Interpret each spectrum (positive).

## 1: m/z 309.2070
**+++ [50-100%]** 291.1949 [C18H27O3+ (H2O lost)]
**++ [10-50%]** 292.2023, 223.1349, 107.0841 [C8H11+], 93.0664
**+ [0-10%]** 307.2160, 293.2029, 276.8341, 265.9229, 229.0751, 217.0509, 152.0826, 119.0776, 97.0970
Best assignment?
Tentative composition C18H29O4+. (p = 0.57). Retention 390 s.

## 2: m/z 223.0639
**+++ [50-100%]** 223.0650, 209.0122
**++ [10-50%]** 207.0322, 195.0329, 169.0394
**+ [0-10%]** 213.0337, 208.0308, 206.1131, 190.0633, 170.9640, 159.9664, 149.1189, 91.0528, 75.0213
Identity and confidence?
Tentative composition C9H19S3+. Retention 394 s.

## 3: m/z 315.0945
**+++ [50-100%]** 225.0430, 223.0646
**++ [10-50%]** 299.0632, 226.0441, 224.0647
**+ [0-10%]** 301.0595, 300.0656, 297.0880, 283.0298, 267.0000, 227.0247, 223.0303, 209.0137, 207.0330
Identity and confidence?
Reads as siloxane background ion. (p = 0.95). Retention 395 s.

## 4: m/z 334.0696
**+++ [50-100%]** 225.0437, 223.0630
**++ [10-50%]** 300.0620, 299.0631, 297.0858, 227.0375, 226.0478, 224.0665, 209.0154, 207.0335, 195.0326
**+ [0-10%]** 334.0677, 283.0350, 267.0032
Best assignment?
Reads as siloxane background ion. (p = 0.95). Retention 396 s.

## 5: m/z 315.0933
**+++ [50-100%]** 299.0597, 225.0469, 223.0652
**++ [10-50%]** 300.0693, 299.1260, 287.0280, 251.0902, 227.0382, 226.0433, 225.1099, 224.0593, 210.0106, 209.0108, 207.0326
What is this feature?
Reads as siloxane background ion. A better scan would help confirm this. (p = 0.93). Retention 398 s.

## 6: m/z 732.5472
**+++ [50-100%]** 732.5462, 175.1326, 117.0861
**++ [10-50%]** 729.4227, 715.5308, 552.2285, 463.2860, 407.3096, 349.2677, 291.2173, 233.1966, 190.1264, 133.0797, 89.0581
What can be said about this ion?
Tentative composition C36H78NO13+. This ion alone may not settle the call. Retention 408 s.

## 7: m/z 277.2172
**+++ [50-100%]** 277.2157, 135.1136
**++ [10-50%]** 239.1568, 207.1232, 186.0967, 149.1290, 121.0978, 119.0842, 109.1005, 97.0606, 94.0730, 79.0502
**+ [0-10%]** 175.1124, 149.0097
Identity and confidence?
The ion is C18H29O2+. A better scan would help confirm this. Some main peaks are unassigned, so the spectrum may be mixed. Retention 409 s.

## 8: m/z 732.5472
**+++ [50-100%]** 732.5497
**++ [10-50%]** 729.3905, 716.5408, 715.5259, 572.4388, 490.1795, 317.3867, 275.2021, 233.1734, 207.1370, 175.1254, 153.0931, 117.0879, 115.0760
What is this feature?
Tentative composition C36H78NO13+. This ion alone may not settle the call. Some main peaks are unassigned, so the spectrum may be mixed. Retention 410 s.

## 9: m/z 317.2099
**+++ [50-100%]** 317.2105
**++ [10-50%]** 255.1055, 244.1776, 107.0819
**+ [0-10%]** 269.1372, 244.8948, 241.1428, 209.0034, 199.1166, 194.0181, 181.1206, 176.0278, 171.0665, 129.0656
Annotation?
Tentative composition C20H29O3+. A better scan would help confirm this. Retention 410 s.

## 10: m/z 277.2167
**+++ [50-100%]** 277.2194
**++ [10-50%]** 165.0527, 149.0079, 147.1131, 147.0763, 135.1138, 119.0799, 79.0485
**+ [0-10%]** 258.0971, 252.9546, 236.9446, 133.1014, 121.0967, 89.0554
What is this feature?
Fragments with one fitting formula: 133.1014 C10H13+. Retention 411 s.

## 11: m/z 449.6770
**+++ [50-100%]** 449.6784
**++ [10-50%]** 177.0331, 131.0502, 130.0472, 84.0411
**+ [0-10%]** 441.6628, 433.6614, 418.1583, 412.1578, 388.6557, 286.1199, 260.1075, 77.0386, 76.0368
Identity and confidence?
Fragments with one fitting formula: 77.0386 C6H5+. Retention 414 s.

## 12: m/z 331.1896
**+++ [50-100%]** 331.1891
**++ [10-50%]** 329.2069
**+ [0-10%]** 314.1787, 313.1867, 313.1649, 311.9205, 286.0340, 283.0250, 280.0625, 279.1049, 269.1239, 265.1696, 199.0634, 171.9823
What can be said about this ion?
Tentative composition C20H27O4+. A better scan would help confirm this. Retention 416 s.

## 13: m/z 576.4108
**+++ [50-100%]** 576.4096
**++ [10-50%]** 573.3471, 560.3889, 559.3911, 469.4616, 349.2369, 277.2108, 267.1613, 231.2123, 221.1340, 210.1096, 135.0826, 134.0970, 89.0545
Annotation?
Tentative composition C30H58NO9+. A better scan would help confirm this. Retention 420 s.

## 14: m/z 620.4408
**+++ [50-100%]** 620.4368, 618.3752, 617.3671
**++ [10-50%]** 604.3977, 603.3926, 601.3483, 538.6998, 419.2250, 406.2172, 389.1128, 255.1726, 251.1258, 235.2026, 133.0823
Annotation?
Tentative composition C32H62NO10+. A better scan would help confirm this. Retention 423 s.

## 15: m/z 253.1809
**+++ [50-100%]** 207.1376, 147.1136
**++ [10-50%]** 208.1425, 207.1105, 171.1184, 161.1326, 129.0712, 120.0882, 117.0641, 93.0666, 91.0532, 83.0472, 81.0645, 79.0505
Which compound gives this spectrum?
Tentative composition C15H25O3+. Some main peaks are unassigned, so the spectrum may be mixed. Retention 426 s.

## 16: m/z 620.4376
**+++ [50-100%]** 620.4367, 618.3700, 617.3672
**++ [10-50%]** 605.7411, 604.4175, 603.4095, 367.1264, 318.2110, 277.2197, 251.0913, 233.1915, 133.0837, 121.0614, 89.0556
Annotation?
Tentative composition C32H62NO10+. A better scan would help confirm this. Retention 429 s.

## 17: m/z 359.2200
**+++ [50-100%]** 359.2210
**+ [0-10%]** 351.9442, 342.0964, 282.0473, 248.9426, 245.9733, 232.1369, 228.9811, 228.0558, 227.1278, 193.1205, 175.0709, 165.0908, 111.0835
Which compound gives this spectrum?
Tentative composition C20H32NaO4+. A better scan would help confirm this. Retention 430 s.

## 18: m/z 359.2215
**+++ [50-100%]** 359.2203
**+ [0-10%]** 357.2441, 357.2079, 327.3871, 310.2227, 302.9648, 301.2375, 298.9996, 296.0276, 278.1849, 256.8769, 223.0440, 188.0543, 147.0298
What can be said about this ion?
Tentative composition C20H32NaO4+. A better scan would help confirm this. Retention 431 s.

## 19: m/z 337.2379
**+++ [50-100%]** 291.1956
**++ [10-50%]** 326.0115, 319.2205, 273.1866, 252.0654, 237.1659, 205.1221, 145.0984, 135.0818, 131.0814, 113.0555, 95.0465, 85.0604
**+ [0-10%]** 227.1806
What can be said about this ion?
Tentative composition C20H33O4+. Retention 432 s.

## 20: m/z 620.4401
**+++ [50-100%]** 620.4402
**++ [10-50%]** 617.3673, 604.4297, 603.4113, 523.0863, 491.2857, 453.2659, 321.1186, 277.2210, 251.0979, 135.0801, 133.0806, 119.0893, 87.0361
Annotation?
Tentative composition C32H62NO10+. A better scan would help confirm this. Retention 433 s.

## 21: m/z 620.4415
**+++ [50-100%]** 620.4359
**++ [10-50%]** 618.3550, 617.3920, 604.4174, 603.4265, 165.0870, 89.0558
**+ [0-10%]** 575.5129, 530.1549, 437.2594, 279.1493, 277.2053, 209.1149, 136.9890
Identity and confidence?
Tentative composition C32H62NO10+. A better scan would help confirm this. Retention 434 s.

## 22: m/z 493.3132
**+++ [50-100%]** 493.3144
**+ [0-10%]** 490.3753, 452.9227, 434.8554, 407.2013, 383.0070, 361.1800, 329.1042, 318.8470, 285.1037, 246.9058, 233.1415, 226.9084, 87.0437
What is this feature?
The ion is C26H46NaO7+. This ion alone may not settle the call. Retention 436 s.

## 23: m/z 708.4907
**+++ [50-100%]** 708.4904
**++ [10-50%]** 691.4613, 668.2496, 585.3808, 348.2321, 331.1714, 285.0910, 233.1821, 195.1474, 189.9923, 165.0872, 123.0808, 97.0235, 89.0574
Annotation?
Tentative composition C36H70NO12+. A better scan would help confirm this. Retention 436 s.

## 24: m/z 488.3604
**+++ [50-100%]** 471.3321 [C26H47O7+ (NH3 lost)], 313.2726 [C19H37O3+]
**++ [10-50%]** 488.3559 [C26H50NO7+ precursor], 483.3113, 359.2080 [C18H31O7+ (piece *c1ccc(OCCOCCOCCOCCOCCOCCO)cc1)], 355.3807, 315.1852, 233.1887 [C16H25O+ (piece *CCOc1ccc(C(C)(C)CC(C)(C)C)cc1)], 165.0825
**+ [0-10%]** 486.2381, 472.3268 [C25H46NO7+ (CH4 lost)], 407.9839, 314.2717, 241.0749
Which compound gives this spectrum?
Likely CC(C)(C)CC(C)(C)c1ccc(OCCOCCOCCOCCOCCOCCO)cc1 (C26H46O7, [M+NH4]+). Likely class: Benzene and substituted derivatives. A better scan would help confirm this. (p = 0.70). Retention 436 s.
Chance of each structure for C26H46O7 [M+NH4]+: CC(C)(C)CC(C)(C)c1ccc(OCCOCCOCCOCCOCCOCCO)cc1, p=0.70 | none of these, p=0.30

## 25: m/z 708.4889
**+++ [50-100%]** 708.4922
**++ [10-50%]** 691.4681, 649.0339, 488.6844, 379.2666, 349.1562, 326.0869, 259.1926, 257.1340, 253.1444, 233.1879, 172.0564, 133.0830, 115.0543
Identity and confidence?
Tentative composition C36H70NO12+. A better scan would help confirm this. Retention 437 s.

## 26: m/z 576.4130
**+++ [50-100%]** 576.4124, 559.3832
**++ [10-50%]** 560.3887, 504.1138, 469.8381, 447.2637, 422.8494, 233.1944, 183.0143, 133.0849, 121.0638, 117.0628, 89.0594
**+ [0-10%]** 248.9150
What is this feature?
The ion is C30H58NO9+. A better scan would help confirm this. Retention 440 s.

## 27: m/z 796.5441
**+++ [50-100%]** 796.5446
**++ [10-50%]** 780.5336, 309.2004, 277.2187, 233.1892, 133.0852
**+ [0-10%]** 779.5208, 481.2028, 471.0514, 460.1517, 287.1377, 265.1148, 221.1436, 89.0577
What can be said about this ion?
The ion is C40H78NO14+. A better scan would help confirm this. Retention 440 s.

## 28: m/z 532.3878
**+++ [50-100%]** 532.3846 [C28H54NO8+ precursor], 515.3596 [C28H51O8+ (NH3 lost)]
**++ [10-50%]** 516.3596, 277.2183, 233.1909 [C16H25O+], 221.1368, 133.0842, 121.0611
**+ [0-10%]** 516.4124, 403.2299 [C20H35O8+], 297.1737, 166.0925, 165.0911 [C10H13O2+], 87.0413
What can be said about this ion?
Tentatively CC(C)(C)CC(C)(C)c1ccc(OCCOCCOCCOCCOCCOCCOCCO)cc1 (C28H50O8, [M+NH4]+). A better scan would help confirm this. (p = 0.61). Retention 443 s.
Chance of each structure for C28H50O8 [M+NH4]+: CC(C)(C)CC(C)(C)c1ccc(OCCOCCOCCOCCOCCOCCOCCO)cc1, p=0.61 | CCCCCCCCc1ccc(OCCOCCOCCOCCOCCOCCOCCO)cc1, p=0.03 | none of these, p=0.36

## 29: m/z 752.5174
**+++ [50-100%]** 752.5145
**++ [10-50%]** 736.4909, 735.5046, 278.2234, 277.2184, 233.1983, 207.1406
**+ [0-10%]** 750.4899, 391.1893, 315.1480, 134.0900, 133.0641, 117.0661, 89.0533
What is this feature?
Tentative composition C38H74NO13+. A better scan would help confirm this. Retention 443 s.

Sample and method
Source: Citrus sinensis
Instrument: maXis 4G
Study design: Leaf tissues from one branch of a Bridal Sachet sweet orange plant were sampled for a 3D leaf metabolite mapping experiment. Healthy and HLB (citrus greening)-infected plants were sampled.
Run details: extract: ethanol (100%); material: leaf
Project: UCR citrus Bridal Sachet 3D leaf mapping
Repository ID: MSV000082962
